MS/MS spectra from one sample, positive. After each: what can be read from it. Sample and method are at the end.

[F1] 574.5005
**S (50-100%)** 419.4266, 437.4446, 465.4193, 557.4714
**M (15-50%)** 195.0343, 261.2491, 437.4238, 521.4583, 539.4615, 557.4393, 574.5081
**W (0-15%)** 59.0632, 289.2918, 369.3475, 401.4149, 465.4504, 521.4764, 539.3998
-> Best ion formula, uncertain: C33H68NO6+. This scan alone may not settle the call. Eluted at 259 s.

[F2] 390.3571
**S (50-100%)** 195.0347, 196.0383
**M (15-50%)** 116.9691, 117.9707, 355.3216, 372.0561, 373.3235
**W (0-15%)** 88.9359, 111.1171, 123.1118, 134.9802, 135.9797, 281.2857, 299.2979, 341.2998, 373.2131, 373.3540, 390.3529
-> Composition C22H48NO4+; not identified further. This scan alone may not settle the call. Some main peaks are unassigned, so the spectrum may be mixed. Eluted at 258 s.

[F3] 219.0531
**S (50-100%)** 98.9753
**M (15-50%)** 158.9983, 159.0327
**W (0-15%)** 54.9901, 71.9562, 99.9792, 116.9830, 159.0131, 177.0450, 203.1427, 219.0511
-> Reads as metal adduct ion. Eluted at 268 s.

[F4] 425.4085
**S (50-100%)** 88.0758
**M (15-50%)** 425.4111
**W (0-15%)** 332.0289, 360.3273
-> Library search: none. Formula candidates: C26H53N2O2+ (score 0.63, explains 63%). Top candidate: [M+H]+ of C26H52N2O2. Small ions: 88.0758 C4H10NO+. Eluted at 276 s.

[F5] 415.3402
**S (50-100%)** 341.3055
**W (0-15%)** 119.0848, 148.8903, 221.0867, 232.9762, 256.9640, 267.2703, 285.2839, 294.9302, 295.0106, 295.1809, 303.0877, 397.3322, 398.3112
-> Ion C24H47O5+, likely [M+H]+ of C24H46O5; structure open. This scan alone may not settle the call. Eluted at 265 s.
Fragment ions: 267.2703 C18H35O+; 341.3055 C21H41O3+ (loss of C3H6O2); 397.3322 C24H45O4+ (loss of H2O)

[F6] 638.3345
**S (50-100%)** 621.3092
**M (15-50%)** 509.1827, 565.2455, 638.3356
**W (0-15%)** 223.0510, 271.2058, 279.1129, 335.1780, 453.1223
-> Best ion formula, uncertain: C33H54NO7P2+. Eluted at 284 s.
Ranked candidates for C33H50O7P2 [M+NH4]+: CC(C)(C)c1ccc(OP2OCC3(CO2)COP(=O)(Oc2ccc(C(C)(C)C)cc2C(C)(C)C)OC3)c(C(C)(C)C)c1 39%; not listed 61%
Fragment ions: 453.1223 C21H27O7P2+; 621.3092 C33H51O7P2+ (loss of NH3); 638.3356 C33H54NO7P2+ (precursor)

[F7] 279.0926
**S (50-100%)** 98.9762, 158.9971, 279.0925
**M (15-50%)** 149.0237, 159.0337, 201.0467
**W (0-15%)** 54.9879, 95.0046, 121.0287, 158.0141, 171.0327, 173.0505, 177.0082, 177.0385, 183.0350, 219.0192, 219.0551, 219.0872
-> Composition C18H16OP+; not identified further. Some main peaks are unassigned, so the spectrum may be mixed. Eluted at 260 s.

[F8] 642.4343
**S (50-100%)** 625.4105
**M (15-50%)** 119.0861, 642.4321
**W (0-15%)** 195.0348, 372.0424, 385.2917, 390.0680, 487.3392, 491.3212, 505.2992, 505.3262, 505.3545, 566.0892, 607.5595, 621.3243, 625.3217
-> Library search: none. Formula: undetermined. Precursor loses NH3 to 625.4105. Small ions: 119.0861 C9H11+. Eluted at 284 s.

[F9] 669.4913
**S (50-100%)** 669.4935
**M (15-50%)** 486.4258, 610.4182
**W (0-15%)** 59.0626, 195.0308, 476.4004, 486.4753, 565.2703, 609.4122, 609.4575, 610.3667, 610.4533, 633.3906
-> Best ion formula, uncertain: C35H71N2NaO6P+. This scan alone may not settle the call. Eluted at 267 s.

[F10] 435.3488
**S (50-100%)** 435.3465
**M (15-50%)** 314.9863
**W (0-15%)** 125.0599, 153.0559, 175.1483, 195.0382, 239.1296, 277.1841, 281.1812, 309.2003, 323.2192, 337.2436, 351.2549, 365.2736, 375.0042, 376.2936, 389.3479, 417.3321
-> Best ion formula, uncertain: C27H47O4+. This scan alone may not settle the call. Eluted at 278 s.

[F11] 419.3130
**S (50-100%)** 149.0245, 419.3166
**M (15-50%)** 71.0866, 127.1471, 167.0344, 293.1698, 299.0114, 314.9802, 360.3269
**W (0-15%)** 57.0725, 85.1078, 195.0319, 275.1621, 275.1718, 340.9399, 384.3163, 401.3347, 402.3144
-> Ion C26H43O4+, likely [M+H]+ of C26H42O4; structure open. Class: Benzene and substituted derivatives. This scan alone may not settle the call. Eluted at 272 s.
Ranked candidates for C26H42O4 [M+H]+: Bis(3,5,5-trimethylhexyl) phthalate, CC(CCOC(=O)c1ccccc1C(=O)OCCC(C)CC(C)(C)C)CC(C)(C)C 12%; Diisononyl phthalate, CC(C)CCCCCCOC(=O)c1ccccc1C(=O)OCCCCCCC(C)C 6%; not listed 82%
Fragment ions: 71.0866 C5H11+; 149.0245 C8H5O3+; 167.0344 C8H7O4+; 402.3144 C26H42O3+•; 419.3166 C26H43O4+ (precursor)

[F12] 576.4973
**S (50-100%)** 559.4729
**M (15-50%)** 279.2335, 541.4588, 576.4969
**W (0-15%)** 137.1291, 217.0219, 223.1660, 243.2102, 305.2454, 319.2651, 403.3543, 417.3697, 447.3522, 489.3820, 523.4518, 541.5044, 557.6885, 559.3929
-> Best ion formula, uncertain: C36H66NO4+. This spectrum alone may not be enough to confirm it. Eluted at 264 s.
Fragment ions: 279.2335 C18H31O2+; 523.4518 C36H59O2+ (loss of 2 H2O + NH3); 559.4729 C36H63O4+ (loss of NH3); 576.4969 C36H66NO4+ (precursor)

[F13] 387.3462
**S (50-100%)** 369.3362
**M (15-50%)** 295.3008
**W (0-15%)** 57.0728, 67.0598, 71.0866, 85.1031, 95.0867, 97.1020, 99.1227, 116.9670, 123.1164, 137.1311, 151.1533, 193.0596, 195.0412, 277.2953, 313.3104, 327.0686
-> Probably MG 20:0, C23H46O4, as [M+H]+. Eluted at 283 s.
Fragment ions: 71.0866 C5H11+; 95.0867 C7H11+; 295.3008 C20H39O+ (loss of C3H8O3); 313.3104 C20H41O2+ (loss of C3H6O2); 369.3362 C23H45O3+ (loss of H2O)

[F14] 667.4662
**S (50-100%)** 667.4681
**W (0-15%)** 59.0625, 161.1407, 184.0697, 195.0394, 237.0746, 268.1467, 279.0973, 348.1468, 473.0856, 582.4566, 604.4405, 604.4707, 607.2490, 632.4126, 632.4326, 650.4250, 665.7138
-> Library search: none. Formula: undetermined. Precursor loses H2O + NH3 to 632.4326. Small ions: 161.1407 C6H17N4O+. Eluted at 262 s.

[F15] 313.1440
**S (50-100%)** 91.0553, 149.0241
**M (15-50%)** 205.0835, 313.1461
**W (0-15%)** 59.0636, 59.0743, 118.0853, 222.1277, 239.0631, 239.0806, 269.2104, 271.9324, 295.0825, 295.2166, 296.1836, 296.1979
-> [M+H]+ of C19H20O4; a weak lead is Benzyl butyl phthalate, CCCCOC(=O)c1ccccc1C(=O)OCc1ccccc1 or something close to it. This scan alone may not settle the call. Eluted at 263 s.
Ranked candidates for C19H20O4 [M+H]+: Benzyl butyl phthalate, CCCCOC(=O)c1ccccc1C(=O)OCc1ccccc1 66%; not listed 34%
Fragment ions: 91.0553 C7H7+; 149.0241 C8H5O3+; 313.1461 C19H21O4+ (precursor)

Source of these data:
Organism: Homo sapiens
Material: fasted plasma
Clinical group: bipolar disorder (type I)
Method: positive mode QTOF
Data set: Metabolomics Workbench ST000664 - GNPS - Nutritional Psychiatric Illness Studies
